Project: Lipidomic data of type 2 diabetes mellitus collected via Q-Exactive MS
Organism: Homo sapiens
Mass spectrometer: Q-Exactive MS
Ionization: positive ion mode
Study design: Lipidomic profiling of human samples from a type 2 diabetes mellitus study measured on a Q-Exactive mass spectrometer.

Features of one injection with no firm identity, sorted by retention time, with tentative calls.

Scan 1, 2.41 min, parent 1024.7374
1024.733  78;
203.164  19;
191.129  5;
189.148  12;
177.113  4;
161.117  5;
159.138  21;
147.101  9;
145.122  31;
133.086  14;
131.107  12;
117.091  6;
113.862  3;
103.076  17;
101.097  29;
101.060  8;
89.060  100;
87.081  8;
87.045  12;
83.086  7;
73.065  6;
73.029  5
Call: Fragments with one fitting formula: 161.117 C8H17O3+, 133.086 C6H13O3+, 131.107 C7H15O2+, 117.091 C6H13O2+, 103.076 C5H11O2+, 101.097 C6H13O+, 101.060 C5H9O2+, 89.060 C4H9O2+, 87.081 C5H11O+, 87.045 C4H7O2+, 83.086 C6H11+, 73.065 C4H9O+, 73.029 C3H5O2+. Commonly read as 89.060 (polyethylene glycol unit), though other structures fit.

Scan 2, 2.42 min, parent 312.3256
312.326  100 precursor;
295.223  2;
269.153  25;
257.059  1;
242.847  1;
216.994  1;
209.117  1;
172.072  2;
152.955  1;
149.059  2;
146.092  5;
111.081  1 C7H11O+;
109.102  1 C8H13+;
104.071  1;
95.086  5 C7H11+;
92.023  1;
92.018  1;
83.086  1 C6H11+;
83.050  17 C5H7O+;
81.070  5 C6H9+;
76.076  1;
71.086  5 C5H11+;
69.070  2 C5H9+;
63.089  1;
57.071  2 C4H9+;
55.055  2 C4H7+
Call: Best ion formula, uncertain: C20H42NO+. This scan alone may not settle the call. Confidence 0.78.

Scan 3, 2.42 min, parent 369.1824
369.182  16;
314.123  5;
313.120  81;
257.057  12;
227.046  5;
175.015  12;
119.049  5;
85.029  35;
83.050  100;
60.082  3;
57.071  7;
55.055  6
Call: Fragments with one fitting formula: 85.029 C4H5O2+, 83.050 C5H7O+. Commonly read as 85.029 (the acylcarnitine marker), though other structures fit.

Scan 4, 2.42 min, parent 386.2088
370.186  7;
369.182  67 C19H30O5P+ loss of NH3;
331.131  4;
314.123  7;
313.120  92;
257.057  16;
227.047  6 C10H12O4P+;
175.015  17 C6H8O4P+;
119.049  6 C8H7O+;
105.070  7 C8H9+;
83.050  100 C5H7O+;
57.071  7 C4H9+;
55.055  6 C4H7+
Call: Best ion formula, uncertain: C19H33NO5P+. Confidence 0.64.

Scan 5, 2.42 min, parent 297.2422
297.242  24 precursor;
280.236  8;
279.231  100;
261.221  18;
254.248  12;
251.237  7 C17H31O+ loss of CH2O2;
243.210  8;
233.226  16 C17H29+ loss of CH2O2 + H2O;
203.180  13 C15H23+ loss of C3H10O3;
195.101  33;
175.075  8;
173.132  10;
163.148  8 C12H19+;
155.107  8 C9H15O2+;
151.148  10 C11H19+;
151.112  10 C10H15O+;
149.132  36 C11H17+;
147.116  7 C11H15+;
139.111  17 C9H15O+;
137.132  12 C10H17+;
137.096  41 C9H13O+;
135.117  9 C10H15+;
123.117  25 C9H15+;
121.101  22 C9H13+;
111.117  13 C8H15+;
111.080  16 C7H11O+;
109.101  89 C8H13+;
107.086  15 C8H11+;
105.034  7 C7H5O+;
97.101  8 C7H13+;
95.086  35 C7H11+;
85.065  9 C5H9O+;
83.086  19 C6H11+;
81.070  18 C6H9+;
69.071  44 C5H9+;
67.055  11 C5H7+
Call: The ion is C18H33O3+. Confidence 1.00.

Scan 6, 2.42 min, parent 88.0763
88.076  100 precursor;
72.999  2;
72.082  2;
72.045  14 C3H6NO+ loss of CH4;
70.066  32 C4H8N+ loss of H2O
Call: Likely formula C4H9NO ([M+H]+, ion C4H10NO+). Confidence 0.83.

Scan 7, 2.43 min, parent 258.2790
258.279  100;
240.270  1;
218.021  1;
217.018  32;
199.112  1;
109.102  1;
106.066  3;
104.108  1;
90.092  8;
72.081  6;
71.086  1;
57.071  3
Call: Best ion formula, uncertain: C16H36NO+.

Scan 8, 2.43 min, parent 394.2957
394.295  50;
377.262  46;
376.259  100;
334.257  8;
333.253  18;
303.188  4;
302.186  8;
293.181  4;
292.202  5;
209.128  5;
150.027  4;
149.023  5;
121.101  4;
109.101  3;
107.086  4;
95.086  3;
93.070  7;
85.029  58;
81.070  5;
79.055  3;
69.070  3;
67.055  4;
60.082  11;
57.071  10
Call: Best ion formula, uncertain: C23H40NO4+.

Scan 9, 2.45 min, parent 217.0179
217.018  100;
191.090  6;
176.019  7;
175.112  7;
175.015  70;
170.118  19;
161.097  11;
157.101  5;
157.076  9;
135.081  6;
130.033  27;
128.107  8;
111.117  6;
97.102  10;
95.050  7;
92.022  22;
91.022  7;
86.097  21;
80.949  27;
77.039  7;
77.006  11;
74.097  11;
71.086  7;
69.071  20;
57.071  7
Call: Fragments with one fitting formula: 95.050 C6H7O+.

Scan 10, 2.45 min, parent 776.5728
776.573  37 precursor;
249.171  3;
217.179  8 C12H25O3+;
205.144  3;
203.164  23 C11H23O3+;
191.129  3;
189.148  7 C10H21O3+;
175.133  3;
161.117  4 C8H17O3+;
159.138  52 C9H19O2+;
147.101  10 C7H15O3+;
145.122  22 C8H17O2+;
133.086  9 C6H13O3+;
131.107  10 C7H15O2+;
117.091  3;
115.112  9 C7H15O+;
103.076  35 C5H11O2+;
101.097  31 C6H13O+;
101.060  8 C5H9O2+;
89.060  71 C4H9O2+;
87.081  15 C5H11O+;
87.045  8 C4H7O2+;
85.065  4;
83.086  9 C6H11+;
73.066  4 C4H9O+;
73.029  5 C3H5O2+;
69.071  6 C5H9+;
59.050  100 C3H7O+;
57.071  22 C4H9+;
55.055  11 C4H7+
Call: Likely formula C38H78O14 ([M+NH4]+, ion C38H82NO14+). Confidence 0.79.

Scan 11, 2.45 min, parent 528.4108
528.411  19 precursor;
511.384  19 C26H55O9+ loss of NH3;
473.146  100;
409.175  41;
394.218  8;
221.175  3;
217.180  13 C12H25O3+;
203.164  15 C11H23O3+;
161.117  3;
159.138  46 C9H19O2+;
145.122  11 C8H17O2+;
131.107  4 C7H15O2+;
117.091  3;
115.112  8 C7H15O+;
103.074  25;
101.095  22;
101.059  5;
89.059  23 C4H9O2+;
87.080  12 C5H11O+;
83.085  6 C6H11+;
69.069  4;
59.052  12;
59.049  51 C3H7O+;
57.073  3;
57.070  13 C4H9+;
55.054  5 C4H7+
Call: Best ion formula, uncertain: C26H58NO9+. This spectrum alone may not be enough to confirm it. Confidence 0.53.

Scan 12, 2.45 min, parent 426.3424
426.341  5 precursor;
409.316  34;
217.179  11 C12H25O3+;
173.153  13 C10H21O2+;
161.117  5 C8H17O3+;
159.138  29 C9H19O2+;
145.122  3;
117.091  5 C6H13O2+;
115.112  13 C7H15O+;
103.076  22 C5H11O2+;
101.096  10 C6H13O+;
99.044  6 C5H7O2+;
87.081  6 C5H11O+;
59.050  100 C3H7O+;
57.071  14 C4H9+
Call: Likely formula C21H44O7 ([M+NH4]+, ion C21H48NO7+). Likely class: Organooxygen compounds. Confidence 0.85.

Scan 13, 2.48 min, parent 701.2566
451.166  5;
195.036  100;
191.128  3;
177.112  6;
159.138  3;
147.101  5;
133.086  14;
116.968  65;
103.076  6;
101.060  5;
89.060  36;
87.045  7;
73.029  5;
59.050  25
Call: Fragments with one fitting formula: 133.086 C6H13O3+, 103.076 C5H11O2+, 101.060 C5H9O2+, 89.060 C4H9O2+, 87.045 C4H7O2+, 73.029 C3H5O2+. Commonly read as 89.060 (polyethylene glycol unit), though other structures fit.

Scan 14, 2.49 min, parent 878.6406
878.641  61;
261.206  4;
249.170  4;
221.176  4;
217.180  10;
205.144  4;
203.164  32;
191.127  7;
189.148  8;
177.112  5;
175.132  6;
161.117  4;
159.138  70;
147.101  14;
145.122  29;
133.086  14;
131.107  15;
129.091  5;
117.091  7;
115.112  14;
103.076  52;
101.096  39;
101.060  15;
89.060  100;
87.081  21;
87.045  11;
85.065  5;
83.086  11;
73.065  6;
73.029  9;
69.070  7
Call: Fragments with one fitting formula: 133.086 C6H13O3+, 131.107 C7H15O2+, 117.091 C6H13O2+, 115.112 C7H15O+, 103.076 C5H11O2+, 101.096 C6H13O+, 101.060 C5H9O2+, 89.060 C4H9O2+, 87.081 C5H11O+, 87.045 C4H7O2+, 85.065 C5H9O+, 83.086 C6H11+, 73.065 C4H9O+, 73.029 C3H5O2+, 69.070 C5H9+. Commonly read as 89.060 (polyethylene glycol unit), though other structures fit.

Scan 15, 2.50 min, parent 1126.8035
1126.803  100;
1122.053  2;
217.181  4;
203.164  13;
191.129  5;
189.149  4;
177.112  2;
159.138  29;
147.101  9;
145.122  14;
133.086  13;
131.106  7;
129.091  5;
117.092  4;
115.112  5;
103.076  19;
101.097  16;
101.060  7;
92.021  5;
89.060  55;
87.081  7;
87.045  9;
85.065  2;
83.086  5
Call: Fragments with one fitting formula: 145.122 C8H17O2+, 133.086 C6H13O3+, 129.091 C7H13O2+, 117.092 C6H13O2+, 115.112 C7H15O+, 103.076 C5H11O2+, 101.097 C6H13O+, 101.060 C5H9O2+, 89.060 C4H9O2+, 87.081 C5H11O+, 87.045 C4H7O2+. Commonly read as 133.086 (polyethylene glycol unit), 89.060 (polyethylene glycol unit), though other structures fit.

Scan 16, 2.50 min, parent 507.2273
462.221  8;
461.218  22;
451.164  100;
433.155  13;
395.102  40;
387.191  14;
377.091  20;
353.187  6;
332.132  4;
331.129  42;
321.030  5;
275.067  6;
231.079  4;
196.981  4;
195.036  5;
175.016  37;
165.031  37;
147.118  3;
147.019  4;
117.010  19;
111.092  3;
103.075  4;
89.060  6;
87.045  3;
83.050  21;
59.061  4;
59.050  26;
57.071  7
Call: Fragments with one fitting formula: 89.060 C4H9O2+, 83.050 C5H7O+.
